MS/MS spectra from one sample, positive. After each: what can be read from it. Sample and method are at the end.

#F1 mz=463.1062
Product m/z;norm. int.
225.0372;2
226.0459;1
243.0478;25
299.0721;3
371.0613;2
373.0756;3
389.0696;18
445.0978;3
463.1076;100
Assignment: Ion formula probably C16H24NaO14+. Confidence 0.81. Elutes at 3.6 min.
Peak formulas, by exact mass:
  225.0372 C8H10NaO6+
  243.0478 C8H12NaO7+
  371.0613 C15H15O11+ (CH9NaO3 lost)
  389.0696 C13H18NaO12+ (C3H6O2 lost)
  445.0978 C16H22NaO13+ (H2O lost)
  463.1076 C16H24NaO14+ precursor

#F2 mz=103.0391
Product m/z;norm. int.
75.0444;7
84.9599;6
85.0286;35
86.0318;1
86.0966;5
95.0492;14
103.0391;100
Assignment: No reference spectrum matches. No formula scored well. Losses from the precursor: H2O to 85.0286, CO to 75.0444. By mass alone: 85.0286 C4H5O2+, 75.0444 C3H7O2+. Elutes at 3.6 min.

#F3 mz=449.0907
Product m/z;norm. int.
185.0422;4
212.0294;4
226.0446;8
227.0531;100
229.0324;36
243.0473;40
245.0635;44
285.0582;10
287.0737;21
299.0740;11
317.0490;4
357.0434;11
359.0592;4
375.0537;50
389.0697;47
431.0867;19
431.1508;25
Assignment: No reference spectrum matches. Formula candidates: C21H21O9S+ (89% of fragment height); C15H22NaO14+ (87% of fragment height). If right, neutral C21H20O9S, [M+H]+. Under C21H21O9S+: peaks explained: 389.0697 C19H17O7S+, 375.0537 C18H15O7S+, 359.0592 C18H15O6S+, 357.0434 C18H13O6S+, 317.0490 C16H13O5S+, 299.0740 C17H15O3S+, 287.0737 C16H15O3S+, 285.0582 C16H13O3S+, 245.0635 C14H13O2S+, 243.0473 C14H11O2S+, 229.0324 C13H9O2S+, 227.0531 C14H11OS+. Losses from the precursor: C2H4O2 to 389.0697. Elutes at 3.7 min.

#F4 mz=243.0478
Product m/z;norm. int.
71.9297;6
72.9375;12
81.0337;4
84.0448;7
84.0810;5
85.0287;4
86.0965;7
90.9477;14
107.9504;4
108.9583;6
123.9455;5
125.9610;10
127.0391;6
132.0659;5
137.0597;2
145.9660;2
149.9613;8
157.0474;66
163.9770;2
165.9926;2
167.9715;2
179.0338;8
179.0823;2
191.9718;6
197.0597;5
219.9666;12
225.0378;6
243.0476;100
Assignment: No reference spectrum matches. No formula scored well. Losses from the precursor: C3H2O3 to 157.0474. By mass alone: 127.0391 C6H7O3+, 85.0287 C4H5O2+, 84.0448 C4H6NO+, 81.0337 C5H5O+. Elutes at 3.7 min.

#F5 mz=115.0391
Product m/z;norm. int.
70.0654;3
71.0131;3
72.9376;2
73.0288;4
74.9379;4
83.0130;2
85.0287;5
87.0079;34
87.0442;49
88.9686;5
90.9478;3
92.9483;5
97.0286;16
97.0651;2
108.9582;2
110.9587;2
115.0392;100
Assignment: Ion C5H7O3+, likely [M+H]+ of C5H6O3; structure open. Confidence 0.87. Elutes at 3.7 min.
Candidates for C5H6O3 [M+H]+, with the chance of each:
  2,3-dihydro-1,4-dioxepin-5-one, O=C1C=COCCO1 (0.10)
  2H-pyran-4,5-diol, OC1=CCOC=C1O (0.03)
  none of these (0.87)
Peak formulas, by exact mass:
  71.0131 C3H3O2+ (C2H4O lost)
  73.0288 C3H5O2+ (C2H2O lost)
  85.0287 C4H5O2+ (CH2O lost)
  87.0079 C3H3O3+ (C2H4 lost)
  87.0442 C4H7O2+ (CO lost)
  97.0286 C5H5O2+ (H2O lost)
  115.0392 C5H7O3+ precursor

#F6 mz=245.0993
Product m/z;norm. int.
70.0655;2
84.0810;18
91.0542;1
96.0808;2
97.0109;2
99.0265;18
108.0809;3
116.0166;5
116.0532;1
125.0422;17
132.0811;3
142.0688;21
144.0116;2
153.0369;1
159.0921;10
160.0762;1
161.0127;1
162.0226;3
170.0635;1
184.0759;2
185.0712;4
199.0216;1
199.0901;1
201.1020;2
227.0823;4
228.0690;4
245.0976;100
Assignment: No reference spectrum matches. No formula scored well. By mass alone: 108.0809 C7H10N+, 96.0808 C6H10N+, 91.0542 C7H7+, 84.0810 C5H10N+, 70.0655 C4H8N+. Commonly read as 84.0810 (lysine or pipecolate immonium), though other structures fit. Elutes at 3.7 min.

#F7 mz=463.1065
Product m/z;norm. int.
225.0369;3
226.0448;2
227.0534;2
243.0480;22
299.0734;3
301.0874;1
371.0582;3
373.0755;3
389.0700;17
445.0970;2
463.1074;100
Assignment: Ion formula probably C16H24NaO14+. Confidence 0.81. Elutes at 3.8 min.
Peak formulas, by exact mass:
  225.0369 C8H10NaO6+
  227.0534 C8H12NaO6+
  243.0480 C8H12NaO7+
  299.0734 C11H16NaO8+
  371.0582 C13H16NaO11+ (C3H8O3 lost)
  445.0970 C16H22NaO13+ (H2O lost)
  463.1074 C16H24NaO14+ precursor

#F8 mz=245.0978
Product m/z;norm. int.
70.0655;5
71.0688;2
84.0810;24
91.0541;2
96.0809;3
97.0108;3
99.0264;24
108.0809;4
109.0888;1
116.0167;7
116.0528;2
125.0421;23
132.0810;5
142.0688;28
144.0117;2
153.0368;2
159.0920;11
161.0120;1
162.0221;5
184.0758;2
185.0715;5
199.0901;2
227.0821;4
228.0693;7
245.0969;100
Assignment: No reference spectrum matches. No formula scored well. By mass alone: 91.0541 C7H7+. Elutes at 3.8 min.

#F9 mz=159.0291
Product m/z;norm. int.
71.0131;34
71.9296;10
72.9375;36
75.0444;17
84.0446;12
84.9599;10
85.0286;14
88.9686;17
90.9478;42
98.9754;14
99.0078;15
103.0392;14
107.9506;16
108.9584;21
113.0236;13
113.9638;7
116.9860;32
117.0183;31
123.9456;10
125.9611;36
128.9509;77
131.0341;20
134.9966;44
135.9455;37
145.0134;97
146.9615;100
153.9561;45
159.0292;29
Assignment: Ion formula probably C6H7O5+. Much of the strong signal is not assigned to this ion. Elutes at 3.8 min.

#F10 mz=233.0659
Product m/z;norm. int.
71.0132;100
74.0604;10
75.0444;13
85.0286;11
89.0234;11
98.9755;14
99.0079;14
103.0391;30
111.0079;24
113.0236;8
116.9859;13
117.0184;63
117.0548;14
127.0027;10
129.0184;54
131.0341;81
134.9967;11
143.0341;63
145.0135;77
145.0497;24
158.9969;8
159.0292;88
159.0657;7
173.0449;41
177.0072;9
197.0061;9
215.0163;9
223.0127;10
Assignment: Ion C9H13O7+, likely [M+H]+ of C9H12O7; structure open. Confidence 0.81. Elutes at 3.8 min.
Peak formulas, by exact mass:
  71.0132 C3H3O2+
  75.0444 C3H7O2+
  85.0286 C4H5O2+
  89.0234 C3H5O3+
  99.0079 C4H3O3+
  103.0391 C4H7O3+
  111.0079 C5H3O3+
  113.0236 C5H5O3+
  117.0184 C4H5O4+
  117.0548 C5H9O3+
  127.0027 C5H3O4+
  129.0184 C5H5O4+
  131.0341 C5H7O4+
  143.0341 C6H7O4+ (C3H6O3 lost)
  145.0135 C5H5O5+ (C4H8O2 lost)
  145.0497 C6H9O4+ (C3H4O3 lost)
  159.0292 C6H7O5+ (C3H6O2 lost)
  159.0657 C7H11O4+ (C2H2O3 lost)
  173.0449 C7H9O5+ (C2H4O2 lost)

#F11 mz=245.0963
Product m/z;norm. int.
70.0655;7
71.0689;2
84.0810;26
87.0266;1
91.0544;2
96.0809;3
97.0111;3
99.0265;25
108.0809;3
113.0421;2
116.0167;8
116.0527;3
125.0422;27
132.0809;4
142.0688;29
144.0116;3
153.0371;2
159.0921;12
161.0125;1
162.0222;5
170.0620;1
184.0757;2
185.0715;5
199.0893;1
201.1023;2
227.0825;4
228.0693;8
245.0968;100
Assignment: Ion C10H17N2O3S+, likely [M+H]+ of C10H16N2O3S; structure open. A better scan would help confirm this. Confidence 0.72. Elutes at 3.8 min.
Candidates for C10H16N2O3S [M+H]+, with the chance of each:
  Cyclo(L-Pro-OMet), C[S+]([O-])CCC1NC(=O)C2CCCN2C1=O (0.46)
  none of these (0.54)
Peak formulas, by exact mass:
  70.0655 C4H8N+
  84.0810 C5H10N+
  87.0266 C4H7S+
  91.0544 C7H7+
  96.0809 C6H10N+
  97.0111 C5H5S+
  99.0265 C5H7S+
  108.0809 C7H10N+
  113.0421 C6H9S+
  116.0167 C4H6NOS+
  116.0527 C5H10NS+
  125.0422 C7H9S+
  132.0809 C9H10N+
  142.0688 C7H12NS+
  144.0116 C5H6NO2S+
  153.0371 C8H9OS+ (C2H8N2O2 lost)
  159.0921 C10H11N2+ (H6O3S lost)
  162.0222 C5H8NO3S+ (C5H9N lost)
  199.0893 C9H15N2OS+ (CH2O2 lost)
  228.0693 C10H14NO3S+ (NH3 lost)
  245.0968 C10H17N2O3S+ precursor

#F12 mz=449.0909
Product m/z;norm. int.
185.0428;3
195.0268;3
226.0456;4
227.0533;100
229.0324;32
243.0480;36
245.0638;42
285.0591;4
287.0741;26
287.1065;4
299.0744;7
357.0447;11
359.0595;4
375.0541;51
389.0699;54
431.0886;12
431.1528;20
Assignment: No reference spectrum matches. Formula candidates: C21H21O9S+ (90% of fragment height). If right, neutral C21H20O9S, [M+H]+. Under C21H21O9S+: main product ions: 389.0699 C19H17O7S+, 375.0541 C18H15O7S+, 359.0595 C18H15O6S+, 357.0447 C18H13O6S+, 299.0744 C17H15O3S+, 287.0741 C16H15O3S+, 245.0638 C14H13O2S+, 243.0480 C14H11O2S+, 229.0324 C13H9O2S+, 227.0533 C14H11OS+. Losses from the precursor: C2H4O2 to 389.0699. Elutes at 3.8 min.

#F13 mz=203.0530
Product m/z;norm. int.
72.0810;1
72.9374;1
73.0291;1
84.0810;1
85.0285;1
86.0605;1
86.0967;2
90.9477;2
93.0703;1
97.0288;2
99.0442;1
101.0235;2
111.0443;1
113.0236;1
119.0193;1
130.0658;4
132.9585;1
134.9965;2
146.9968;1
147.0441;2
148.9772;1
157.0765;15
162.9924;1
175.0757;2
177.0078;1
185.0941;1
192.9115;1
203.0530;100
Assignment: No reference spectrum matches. No formula scored well. By mass alone: 157.0765 C10H9N2+, 130.0658 C9H8N+, 73.0291 C3H5O2+. Commonly read as 130.0658 (indole methylene), though other structures fit. Elutes at 3.8 min.

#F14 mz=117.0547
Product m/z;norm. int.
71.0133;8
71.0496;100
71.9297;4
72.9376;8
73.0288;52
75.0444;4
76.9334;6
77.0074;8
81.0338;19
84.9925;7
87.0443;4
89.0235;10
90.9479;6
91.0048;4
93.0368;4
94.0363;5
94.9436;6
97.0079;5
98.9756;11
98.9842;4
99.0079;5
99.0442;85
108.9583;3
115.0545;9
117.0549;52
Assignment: Ion C5H9O3+, likely [M+H]+ of C5H8O3; structure open. Confidence 0.72. Elutes at 3.9 min.
Peak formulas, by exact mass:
  71.0133 C3H3O2+ (C2H6O lost)
  71.0496 C4H7O+ (CH2O2 lost)
  73.0288 C3H5O2+ (C2H4O lost)
  75.0444 C3H7O2+ (C2H2O lost)
  81.0338 C5H5O+ (2 H2O lost)
  87.0443 C4H7O2+ (CH2O lost)
  89.0235 C3H5O3+ (C2H4 lost)
  99.0442 C5H7O2+ (H2O lost)
  117.0549 C5H9O3+ precursor

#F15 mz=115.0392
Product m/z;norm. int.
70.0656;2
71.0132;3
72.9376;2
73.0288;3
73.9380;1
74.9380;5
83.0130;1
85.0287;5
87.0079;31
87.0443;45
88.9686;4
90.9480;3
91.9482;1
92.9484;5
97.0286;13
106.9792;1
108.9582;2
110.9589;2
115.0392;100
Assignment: Ion C5H7O3+, likely [M+H]+ of C5H6O3; structure open. Confidence 0.87. Elutes at 3.9 min.
Candidates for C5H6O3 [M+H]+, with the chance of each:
  2,3-dihydro-1,4-dioxepin-5-one, O=C1C=COCCO1 (0.10)
  2H-pyran-4,5-diol, OC1=CCOC=C1O (0.03)
  none of these (0.87)
Peak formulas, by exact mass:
  71.0132 C3H3O2+ (C2H4O lost)
  73.0288 C3H5O2+ (C2H2O lost)
  85.0287 C4H5O2+ (CH2O lost)
  87.0079 C3H3O3+ (C2H4 lost)
  87.0443 C4H7O2+ (CO lost)
  97.0286 C5H5O2+ (H2O lost)
  115.0392 C5H7O3+ precursor

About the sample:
Source given for the study: Solanum lycopersicum
Mass spectrometer: Q Exactive
Extract: methanol-water (1:1)
Method: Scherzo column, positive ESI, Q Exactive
Material: soil
Data set: Tomato Endophyte Positive Mode
